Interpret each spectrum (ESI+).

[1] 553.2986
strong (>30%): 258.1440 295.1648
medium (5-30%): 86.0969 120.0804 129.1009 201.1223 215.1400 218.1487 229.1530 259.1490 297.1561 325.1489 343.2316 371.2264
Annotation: Small ions: 120.0804 C8H10N+. Possible markers: 120.0804 (phenylalanine immonium). It comes off at 3.7 min.

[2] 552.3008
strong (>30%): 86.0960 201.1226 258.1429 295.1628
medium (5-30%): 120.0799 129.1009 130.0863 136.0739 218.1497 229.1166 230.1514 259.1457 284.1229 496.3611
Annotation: Tentative composition C26H42N5O8+. It comes off at 3.7 min.
Assigned peaks: 284.1229 C12H18N3O5+; 229.1166 C8H15N5O3+•; 218.1497 C9H20N3O3+; 201.1226 C9H17N2O3+; 136.0739 C6H8N4+•; 130.0863 C6H12NO2+; 120.0799 C8H10N+; 86.0960 C5H12N+

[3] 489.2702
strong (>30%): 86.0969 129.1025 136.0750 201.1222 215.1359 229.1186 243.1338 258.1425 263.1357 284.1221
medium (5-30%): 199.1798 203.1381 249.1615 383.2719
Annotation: Small ions: 136.0750 C8H10NO+, 129.1025 C6H13N2O+. Possible markers: 136.0750 (tyrosine immonium). It comes off at 3.7 min.

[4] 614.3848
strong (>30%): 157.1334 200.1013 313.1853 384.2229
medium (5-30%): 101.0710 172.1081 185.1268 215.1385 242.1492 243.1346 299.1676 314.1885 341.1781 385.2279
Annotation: Tentatively CCC(C)C(NC(=O)C(NC(=O)C(C)NC(=O)C(C)N)C(C)C)C(=O)NC(CCC(N)=O)C(=O)NC(CC(C)C)C(=O)O or a related isomer (C28H51N7O8, [M+H]+). It comes off at 3.7 min.
Assigned peaks: 384.2229 C17H30N5O5+; 341.1781 C10H25N6O7+; 313.1853 C13H29O8+; 299.1676 C8H23N6O6+; 243.1346 C12H15N6+; 242.1492 C11H20N3O3+; 215.1385 C10H19N2O3+; 200.1013 C6H12N6O2+•; 172.1081 C7H14N3O2+; 157.1334 C8H17N2O+; 101.0710 C4H9N2O+

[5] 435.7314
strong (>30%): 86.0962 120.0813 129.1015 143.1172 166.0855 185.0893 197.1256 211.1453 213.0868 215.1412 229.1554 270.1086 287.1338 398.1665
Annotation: Small ions: 143.1172 C7H15N2O+, 86.0962 C5H12N+. Possible markers: 86.0962 (leucine or isoleucine immonium). It comes off at 3.7 min.

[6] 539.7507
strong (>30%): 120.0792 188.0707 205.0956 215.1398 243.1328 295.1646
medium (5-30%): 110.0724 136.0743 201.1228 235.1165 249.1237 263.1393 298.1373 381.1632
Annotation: No annotation. It comes off at 3.7 min.

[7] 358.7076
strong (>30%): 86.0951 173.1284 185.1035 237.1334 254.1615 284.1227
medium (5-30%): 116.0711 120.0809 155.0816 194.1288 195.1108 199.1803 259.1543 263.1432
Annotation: Small ions: 155.0816 C7H11N2O2+, 120.0809 C8H10N+. Possible markers: 120.0809 (phenylalanine immonium). It comes off at 3.7 min.

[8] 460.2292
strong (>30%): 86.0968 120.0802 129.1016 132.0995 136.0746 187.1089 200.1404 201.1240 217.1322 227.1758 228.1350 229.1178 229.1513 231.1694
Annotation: Small ions: 129.1016 C6H13N2O+, 120.0802 C8H10N+, 86.0968 C5H12N+. Possible markers: 120.0802 (phenylalanine immonium), 86.0968 (leucine or isoleucine immonium). It comes off at 3.7 min.

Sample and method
Organism or sample type: Homo sapiens
Acquired on: maXis
Preparation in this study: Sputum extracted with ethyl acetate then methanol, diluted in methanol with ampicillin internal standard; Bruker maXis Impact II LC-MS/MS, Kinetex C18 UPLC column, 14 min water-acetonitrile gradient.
Study design: Longitudinal sputum samples from six adults with cystic fibrosis were collected over about a year through stable periods, exacerbations and antibiotic treatment. The study examines how the microbiome and metabolome change over time and across disease states.
Extract: ethyl acetate and methanol
Clinical group: cystic fibrosis
Material: sputum
Method: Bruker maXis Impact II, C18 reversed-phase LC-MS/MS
Data set: Longitudinal CF Sputum Samples
Keywords: Cystic Fibrosis
Repository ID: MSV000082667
